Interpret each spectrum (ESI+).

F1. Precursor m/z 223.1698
peak(155.975, 100.0)
peak(200.973, 60.8)
peak(109.101, 59.9) C8H13+
peak(127.112, 57.5) C8H15O+ (C6H8O lost)
peak(159.970, 55.0)
peak(73.029, 48.5) C3H5O2+
peak(113.964, 47.1)
peak(167.070, 43.5)
peak(147.117, 42.5) C11H15+ (C3H8O2 lost)
peak(177.956, 41.7)
peak(141.959, 39.6)
peak(97.065, 36.0) C6H9O+
peak(121.065, 30.4) C8H9O+
peak(95.086, 28.4) C7H11+
peak(123.081, 28.3) C8H11O+
peak(163.112, 27.8) C11H15O+ (C3H8O lost)
peak(223.169, 27.7) C14H23O2+ (precursor)
peak(107.086, 26.2) C8H11+
C14H23O2+; most likely C14H22O2 as [M+H]+. No structure assigned. (p = 0.80). RT = 3.1 min

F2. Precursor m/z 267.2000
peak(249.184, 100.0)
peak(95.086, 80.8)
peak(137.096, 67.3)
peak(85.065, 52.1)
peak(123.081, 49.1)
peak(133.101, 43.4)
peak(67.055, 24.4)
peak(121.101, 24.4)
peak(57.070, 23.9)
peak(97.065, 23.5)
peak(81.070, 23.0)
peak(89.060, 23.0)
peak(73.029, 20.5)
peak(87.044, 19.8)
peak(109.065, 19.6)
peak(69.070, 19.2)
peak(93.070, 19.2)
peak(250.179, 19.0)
Low-mass fragments fit 67.055 C5H7+, 57.070 C4H9+. RT = 3.4 min

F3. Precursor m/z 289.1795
peak(109.065, 100.0) C7H9O+
peak(137.060, 79.0) C8H9O2+
peak(119.085, 60.8) C9H11+
peak(137.097, 42.0) C9H13O+
peak(80.948, 40.9)
peak(177.090, 31.3)
peak(289.178, 29.3) C18H25O3+ (precursor)
peak(271.170, 28.5) C18H23O2+ (H2O lost)
peak(109.101, 28.3) C8H13+
peak(242.908, 16.9)
peak(225.045, 16.6)
peak(151.076, 16.2) C9H11O2+
peak(81.070, 13.7) C6H9+
peak(95.086, 11.4) C7H11+
peak(145.102, 11.2) C11H13+
peak(159.118, 10.6) C12H15+
peak(90.977, 9.0)
peak(173.097, 8.9) C12H13O+
Ion formula C18H25O3+; adduct and structure open. A better scan would help confirm this. (p = 0.96). RT = 3.0 min

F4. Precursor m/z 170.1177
peak(89.071, 100.0)
peak(88.953, 92.9)
peak(55.055, 67.0) C4H7+
peak(72.045, 61.6) C3H6NO+ (C6H10O lost)
peak(100.112, 57.1) C6H14N+ (C3H2O2 lost)
peak(107.086, 46.0) C8H11+ (CH5NO2 lost)
peak(142.147, 31.1)
peak(83.086, 29.1) C6H11+ (C3H5NO2 lost)
peak(123.117, 28.5)
peak(147.945, 28.4)
peak(56.050, 25.4) C3H6N+
peak(125.108, 24.9)
peak(84.045, 19.7) C4H6NO+ (C5H10O lost)
peak(83.050, 14.7) C5H7O+ (C4H9NO lost)
peak(74.931, 13.9)
peak(109.101, 12.7) C8H13+ (CH3NO2 lost)
peak(170.118, 12.2) C9H16NO2+ (precursor)
peak(56.063, 12.0)
C9H16NO2+; most likely C9H15NO2 as [M+H]+. No structure assigned. (p = 0.82). RT = 3.9 min

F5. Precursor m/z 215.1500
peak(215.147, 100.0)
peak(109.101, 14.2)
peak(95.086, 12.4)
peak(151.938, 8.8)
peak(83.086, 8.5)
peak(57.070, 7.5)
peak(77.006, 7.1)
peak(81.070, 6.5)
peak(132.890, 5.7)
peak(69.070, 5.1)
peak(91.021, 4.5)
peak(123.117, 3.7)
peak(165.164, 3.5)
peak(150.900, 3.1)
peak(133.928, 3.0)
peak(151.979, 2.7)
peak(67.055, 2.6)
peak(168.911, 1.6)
Low-mass fragments fit 123.117 C9H15+, 95.086 C7H11+. RT = 3.2 min

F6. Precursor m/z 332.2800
peak(135.117, 100.0) C10H15+
peak(95.086, 66.5) C7H11+
peak(191.179, 44.1)
peak(109.101, 42.0) C8H13+
peak(91.054, 40.2) C7H7+
peak(107.086, 32.4) C8H11+
peak(121.102, 31.1) C9H13+
peak(93.070, 24.7) C7H9+
peak(153.128, 24.7) C10H17O+
peak(81.070, 19.9) C6H9+
peak(69.070, 17.5) C5H9+
peak(97.065, 11.5) C6H9O+
peak(119.086, 11.4) C9H11+
peak(83.086, 11.2) C6H11+
peak(80.948, 10.5)
peak(149.133, 10.4) C11H17+
peak(123.117, 9.7) C9H15+
peak(58.066, 9.4)
C18H38NO4+; most likely C18H34O4 as [M+NH4]+. No structure assigned. (p = 0.86). RT = 3.9 min.
Possible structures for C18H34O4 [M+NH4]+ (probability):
CC(C)CC(C)(C#CC(C)(CC(C)C)OCCO)OCCO, p=29%
something else, p=71%

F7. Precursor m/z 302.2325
peak(240.196, 100.0) C14H26NO2+ (C2H6O2 lost)
peak(257.223, 23.3)
peak(194.191, 12.5) C13H24N+
peak(95.086, 6.0) C7H11+
peak(177.165, 5.7) C13H21+
peak(241.200, 5.3)
peak(121.102, 4.0)
peak(102.092, 3.8)
peak(81.070, 3.7)
peak(109.102, 3.4)
peak(222.186, 3.2)
peak(207.138, 2.1)
peak(107.086, 2.0)
Ion formula probably C16H32NO4+. (p = 0.63). RT = 2.9 min

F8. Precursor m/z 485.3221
peak(102.091, 100.0) C5H12NO+
peak(116.107, 38.6) C6H14NO+
peak(184.170, 18.7) C11H22NO+
peak(123.117, 10.0) C9H15+
peak(302.195, 8.9) C15H28NO5+
peak(87.044, 8.3) C4H7O2+
peak(81.070, 7.9) C6H9+
peak(107.086, 7.5) C8H11+
peak(89.060, 7.0)
peak(84.081, 6.9) C5H10N+
peak(95.086, 6.6) C7H11+
peak(297.367, 6.1)
peak(133.087, 5.9)
peak(119.086, 5.4) C9H11+
peak(80.948, 5.4)
peak(155.129, 4.9)
peak(52.962, 4.5)
peak(75.967, 4.2)
Ion formula probably C25H45N2O7+. A better scan would help confirm this. (p = 0.73). RT = 3.3 min

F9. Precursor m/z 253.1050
peak(123.042, 100.0) C5H8NaO2+
peak(137.057, 49.5) C6H10NaO2+
peak(121.063, 40.4) C6H10NaO+
peak(179.068, 35.0) C8H12NaO3+ (C3H6O2 lost)
peak(125.096, 29.5) C8H13O+
peak(107.086, 24.0) C8H11+
peak(253.106, 21.3) C11H18NaO5+ (precursor)
peak(155.107, 15.2) C9H15O2+ (C2H3NaO3 lost)
peak(133.101, 13.3) C10H13+
peak(109.102, 13.2) C8H13+
peak(121.101, 13.0) C9H13+
peak(235.170, 12.5)
peak(193.159, 12.3)
peak(137.097, 12.2) C9H13O+
peak(80.948, 12.1)
peak(93.070, 12.0) C7H9+
peak(119.086, 11.6) C9H11+
peak(82.945, 11.2)
C11H18NaO5+; most likely C11H18O5 as [M+Na]+. No structure assigned. (p = 0.82). RT = 2.9 min

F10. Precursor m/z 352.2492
peak(307.191, 100.0) C18H27O4+ (C2H7N lost)
peak(109.101, 29.5) C8H13+
peak(308.195, 15.1)
peak(80.948, 11.5)
peak(151.076, 5.8) C9H11O2+
peak(105.070, 5.5) C8H9+
peak(155.107, 4.6) C9H15O2+
peak(289.181, 4.6) C18H25O3+ (C2H9NO lost)
peak(149.097, 4.4) C10H13O+
peak(151.111, 4.3) C10H15O+
peak(121.101, 4.0)
peak(93.070, 3.8)
peak(131.086, 3.7)
peak(290.180, 3.6)
peak(99.044, 3.5)
peak(79.055, 3.3)
peak(318.743, 3.3)
peak(109.065, 3.3)
Ion formula probably C20H34NO4+. (p = 0.51). RT = 2.9 min

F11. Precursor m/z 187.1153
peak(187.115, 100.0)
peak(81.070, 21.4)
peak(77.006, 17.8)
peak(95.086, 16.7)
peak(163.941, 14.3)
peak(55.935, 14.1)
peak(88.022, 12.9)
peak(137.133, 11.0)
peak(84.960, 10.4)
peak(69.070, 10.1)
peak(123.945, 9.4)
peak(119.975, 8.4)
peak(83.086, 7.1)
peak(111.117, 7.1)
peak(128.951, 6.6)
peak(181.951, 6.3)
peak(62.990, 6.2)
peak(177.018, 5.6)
Ion formula probably C10H19OS+. A better scan would help confirm this. RT = 2.8 min

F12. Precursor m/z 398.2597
peak(134.097, 100.0) C9H12N+
peak(265.170, 52.2) C18H21N2+
peak(105.070, 17.8) C8H9+
peak(266.173, 5.0)
peak(398.259, 4.2) C27H32N3+ (precursor)
peak(135.100, 3.6)
Ion formula probably C27H32N3+. (p = 0.83). RT = 3.8 min

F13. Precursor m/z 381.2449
peak(381.243, 100.0) C25H33O3+ (precursor)
peak(150.092, 34.7)
peak(134.096, 31.3)
peak(173.097, 28.5) C12H13O+
peak(74.097, 28.3)
peak(281.163, 21.8)
peak(95.050, 18.8) C6H7O+
peak(105.070, 18.8) C8H9+
peak(121.066, 16.0) C8H9O+
peak(95.086, 7.3) C7H11+
peak(119.086, 7.3) C9H11+
peak(145.102, 7.3) C11H13+
peak(161.097, 7.3) C11H13O+
peak(157.102, 7.3) C12H13+
peak(121.102, 6.8) C9H13+
peak(81.070, 6.7) C6H9+
peak(131.086, 6.6) C10H11+
peak(123.081, 6.4) C8H11O+
Ion formula probably C25H33O3+. A better scan would help confirm this. (p = 0.81). RT = 3.3 min

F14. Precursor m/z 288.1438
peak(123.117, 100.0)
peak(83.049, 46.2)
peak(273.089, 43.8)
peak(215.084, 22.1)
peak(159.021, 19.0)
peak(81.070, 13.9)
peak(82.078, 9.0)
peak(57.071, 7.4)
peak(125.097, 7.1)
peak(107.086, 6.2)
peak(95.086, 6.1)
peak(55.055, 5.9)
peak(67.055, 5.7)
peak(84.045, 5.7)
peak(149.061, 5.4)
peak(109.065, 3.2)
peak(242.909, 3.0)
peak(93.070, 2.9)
Low-mass fragments fit 125.097 C8H13O+, 123.117 C9H15+, 107.086 C8H11+, 95.086 C7H11+, 84.045 C4H6NO+, 81.070 C6H9+, 67.055 C5H7+, 57.071 C4H9+, 55.055 C4H7+. RT = 3.4 min

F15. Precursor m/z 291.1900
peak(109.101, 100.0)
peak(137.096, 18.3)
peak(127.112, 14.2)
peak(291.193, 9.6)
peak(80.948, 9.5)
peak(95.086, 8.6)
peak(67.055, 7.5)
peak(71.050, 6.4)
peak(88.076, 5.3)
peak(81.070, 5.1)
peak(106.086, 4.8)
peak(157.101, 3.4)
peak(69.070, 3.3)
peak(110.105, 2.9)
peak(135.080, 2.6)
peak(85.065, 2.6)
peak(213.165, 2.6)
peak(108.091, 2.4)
Tentative formulas, best first: C13H27N2O5+, score 0.74. Top candidate: [M+H]+ of C13H26N2O5. If C13H27N2O5+: assigned ions: 137.096 C9H13O+, 127.112 C8H15O+, 109.101 C8H13+, 106.086 C4H12NO2+, 95.086 C7H11+, 88.076 C4H10NO+, 81.070 C6H9+, 71.050 C4H7O+, 67.055 C5H7+. RT = 3.6 min

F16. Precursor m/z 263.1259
peak(263.126, 100.0) C13H20NaO4+ (precursor)
peak(177.089, 49.1) C9H14NaO2+ (C4H6O2 lost)
peak(240.912, 3.6)
peak(113.096, 3.0) C7H13O+
peak(189.055, 2.8)
peak(119.086, 2.7) C9H11+
peak(133.065, 2.7) C9H9O+
peak(123.080, 2.6) C8H11O+
peak(218.099, 2.6)
peak(95.049, 2.3) C6H7O+
peak(95.086, 2.3) C7H11+
peak(121.066, 2.2) C8H9O+
peak(84.960, 2.1)
peak(245.115, 2.1) C13H18NaO3+ (H2O lost)
peak(89.972, 1.8)
peak(59.049, 1.6)
Ion formula probably C13H20NaO4+. (p = 0.82). RT = 3.0 min

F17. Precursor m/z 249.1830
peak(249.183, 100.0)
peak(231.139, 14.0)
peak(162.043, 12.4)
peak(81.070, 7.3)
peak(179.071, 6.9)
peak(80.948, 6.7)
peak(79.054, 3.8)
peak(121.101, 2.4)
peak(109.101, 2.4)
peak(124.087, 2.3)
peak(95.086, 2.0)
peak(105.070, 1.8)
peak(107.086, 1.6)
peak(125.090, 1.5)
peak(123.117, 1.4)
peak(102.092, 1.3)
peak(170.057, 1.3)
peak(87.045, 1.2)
Ion formula C14H26NaO2+; adduct and structure open. This ion alone may not settle the call. RT = 3.9 min

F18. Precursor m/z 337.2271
peak(148.112, 100.0) C10H14N+
peak(123.117, 29.0) C9H15+
peak(105.070, 23.2) C8H9+
peak(134.097, 6.4) C9H12N+
peak(149.116, 5.4)
peak(83.050, 5.3) C5H7O+
peak(204.139, 3.1)
peak(81.070, 3.0)
peak(167.107, 2.7)
peak(93.070, 2.6)
peak(121.102, 2.4)
peak(119.086, 2.1)
Ion formula probably C22H29N2O+. (p = 0.69). RT = 3.1 min

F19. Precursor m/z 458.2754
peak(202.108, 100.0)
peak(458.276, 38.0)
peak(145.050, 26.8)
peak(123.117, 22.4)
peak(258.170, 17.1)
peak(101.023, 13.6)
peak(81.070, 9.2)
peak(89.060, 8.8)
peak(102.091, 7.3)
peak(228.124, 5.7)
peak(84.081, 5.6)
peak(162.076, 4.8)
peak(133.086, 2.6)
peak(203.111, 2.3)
Tentative formulas, best first: C23H40NO8+, score 0.68. If C23H40NO8+: peaks explained: 258.170 C13H24NO4+, 228.124 C11H18NO4+, 202.108 C9H16NO4+, 162.076 C6H12NO4+, 145.050 C6H9O4+, 123.117 C9H15+, 101.023 C4H5O3+, 89.060 C4H9O2+, 81.070 C6H9+. RT = 2.7 min

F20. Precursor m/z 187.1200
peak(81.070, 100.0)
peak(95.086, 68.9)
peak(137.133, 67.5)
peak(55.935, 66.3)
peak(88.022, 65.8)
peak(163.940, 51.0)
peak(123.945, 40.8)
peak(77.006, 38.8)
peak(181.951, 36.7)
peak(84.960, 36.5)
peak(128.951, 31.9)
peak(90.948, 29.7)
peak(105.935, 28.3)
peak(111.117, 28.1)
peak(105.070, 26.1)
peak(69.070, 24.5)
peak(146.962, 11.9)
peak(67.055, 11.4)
Low-mass fragments fit 111.117 C8H15+, 105.070 C8H9+, 95.086 C7H11+, 81.070 C6H9+, 69.070 C5H9+, 67.055 C5H7+. RT = 2.6 min

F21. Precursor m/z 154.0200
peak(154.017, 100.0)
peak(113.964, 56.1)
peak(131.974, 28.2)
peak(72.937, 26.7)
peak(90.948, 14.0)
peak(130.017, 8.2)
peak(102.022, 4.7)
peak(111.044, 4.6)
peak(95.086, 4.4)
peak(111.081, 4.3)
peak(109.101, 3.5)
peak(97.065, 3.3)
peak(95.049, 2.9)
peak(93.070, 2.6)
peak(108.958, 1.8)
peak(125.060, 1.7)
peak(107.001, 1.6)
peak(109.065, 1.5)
Likely inorganic or metal-containing ion. (p = 0.80). RT = 2.4 min

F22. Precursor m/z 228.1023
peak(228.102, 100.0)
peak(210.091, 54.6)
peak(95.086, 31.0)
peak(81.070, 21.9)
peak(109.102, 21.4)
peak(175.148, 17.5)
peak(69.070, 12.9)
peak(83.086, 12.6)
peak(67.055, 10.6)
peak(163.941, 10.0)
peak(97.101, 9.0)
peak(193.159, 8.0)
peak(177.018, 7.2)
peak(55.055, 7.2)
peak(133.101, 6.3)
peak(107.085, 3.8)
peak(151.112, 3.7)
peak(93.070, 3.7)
Ion formula C14H14NO2+; adduct and structure open. RT = 3.1 min

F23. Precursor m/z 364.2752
peak(134.097, 100.0) C9H12N+
peak(100.112, 84.4) C6H14N+
peak(231.186, 43.8) C15H23N2+
peak(105.070, 14.8) C8H9+
peak(364.276, 12.2) C24H34N3+ (precursor)
peak(135.100, 5.7)
peak(80.948, 4.4)
peak(232.189, 4.1)
peak(109.102, 2.1)
Ion formula probably C24H34N3+. (p = 0.78). RT = 3.8 min.
Possible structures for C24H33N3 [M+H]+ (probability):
CN(C)c1cccc(CN2CCC(CN3CCc4ccccc4C3)CC2)c1, p=15%
something else, p=85%

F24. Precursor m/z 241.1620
peak(241.162, 100.0) C14H25OS+ (precursor)
peak(95.086, 15.5) C7H11+
peak(109.101, 13.4) C8H13+
peak(81.070, 9.3) C6H9+
peak(135.117, 6.4) C10H15+
peak(191.180, 6.1) C14H23+ (H2OS lost)
peak(121.101, 5.5) C9H13+
peak(107.085, 4.8) C8H11+
peak(83.086, 4.6) C6H11+
peak(123.117, 4.5) C9H15+
peak(97.101, 4.4) C7H13+
peak(67.055, 3.7) C5H7+
peak(57.070, 3.6) C4H9+
peak(69.070, 3.4) C5H9+
peak(189.164, 3.2) C14H21+ (H4OS lost)
peak(77.006, 1.8) C2H5OS+
peak(93.070, 1.7) C7H9+
peak(147.117, 1.5) C11H15+ (C3H10OS lost)
C14H25OS+; most likely C14H24OS as [M+H]+. No structure assigned. (p = 0.86). RT = 3.5 min

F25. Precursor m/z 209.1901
peak(150.066, 100.0)
peak(209.190, 75.4) C14H25O+ (precursor)
peak(84.960, 59.4)
peak(168.077, 58.2)
peak(153.127, 51.9) C10H17O+ (C4H8 lost)
peak(95.086, 34.1) C7H11+
peak(125.096, 31.4) C8H13O+ (C6H12 lost)
peak(135.117, 30.1) C10H15+ (C4H10O lost)
peak(83.086, 17.7) C6H11+
peak(107.086, 17.4) C8H11+
peak(109.101, 16.0) C8H13+
peak(57.070, 15.9) C4H9+
peak(85.101, 13.8) C6H13+
peak(143.997, 11.9)
peak(102.970, 11.3)
peak(167.143, 10.5) C11H19O+ (C3H6 lost)
peak(69.070, 10.1) C5H9+
peak(121.101, 9.7) C9H13+ (C5H12O lost)
Ion formula C14H25O+; adduct and structure open. (p = 1.00). RT = 3.7 min.
Possible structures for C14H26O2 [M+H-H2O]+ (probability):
2,4,7,9-Tetramethyl-5-decyne-4,7-diol, CC(C)CC(C)(O)C#CC(C)(O)CC(C)C, p=29%
something else, p=71%

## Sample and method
Source given for the study: environmental samples
Acquired on: Q Exactive
Preparation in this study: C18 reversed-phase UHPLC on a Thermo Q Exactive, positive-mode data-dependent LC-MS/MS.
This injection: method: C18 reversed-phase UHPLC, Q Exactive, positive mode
Project: EMP 500 Metabolomics
Keywords: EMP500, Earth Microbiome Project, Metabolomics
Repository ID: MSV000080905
